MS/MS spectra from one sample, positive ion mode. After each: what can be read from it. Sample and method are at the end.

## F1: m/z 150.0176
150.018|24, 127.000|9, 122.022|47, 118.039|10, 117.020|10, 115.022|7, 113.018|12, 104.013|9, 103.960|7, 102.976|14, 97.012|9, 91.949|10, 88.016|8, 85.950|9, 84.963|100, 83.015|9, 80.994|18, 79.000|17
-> Likely inorganic or metal-containing ion. A better scan would help confirm this. Retention time: 96 s.

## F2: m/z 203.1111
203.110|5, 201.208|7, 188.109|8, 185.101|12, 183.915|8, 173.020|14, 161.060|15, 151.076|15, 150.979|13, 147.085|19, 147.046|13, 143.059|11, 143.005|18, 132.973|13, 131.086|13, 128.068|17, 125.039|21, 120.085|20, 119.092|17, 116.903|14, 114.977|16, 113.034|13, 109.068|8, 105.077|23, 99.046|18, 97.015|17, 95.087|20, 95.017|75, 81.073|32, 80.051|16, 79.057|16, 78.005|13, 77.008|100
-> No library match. No confident formula. Neutral losses: H2O to 185.101. Retention time: 139 s.

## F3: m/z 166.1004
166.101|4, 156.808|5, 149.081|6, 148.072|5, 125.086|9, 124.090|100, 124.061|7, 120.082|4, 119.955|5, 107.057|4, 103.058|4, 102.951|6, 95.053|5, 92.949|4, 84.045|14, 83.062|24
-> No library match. No confident formula. Neutral losses: C2H2O to 124.090. Retention time: 326 s.

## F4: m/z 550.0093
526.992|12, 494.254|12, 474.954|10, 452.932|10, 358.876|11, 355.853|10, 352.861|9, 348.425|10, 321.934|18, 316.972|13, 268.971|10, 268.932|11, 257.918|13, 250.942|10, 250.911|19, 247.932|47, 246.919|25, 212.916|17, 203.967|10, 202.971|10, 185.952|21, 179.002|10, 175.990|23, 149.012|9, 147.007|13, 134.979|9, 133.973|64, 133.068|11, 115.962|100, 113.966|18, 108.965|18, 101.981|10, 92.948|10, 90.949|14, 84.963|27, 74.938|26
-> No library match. Ranked ion formulas (unconfirmed): C20H17NNaO12S2+ (score 0.11, explains 78%). Retention time: 594 s.

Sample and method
Organisms in the study include: Mus musculus, Leishmania major
MS platform: maXis
Data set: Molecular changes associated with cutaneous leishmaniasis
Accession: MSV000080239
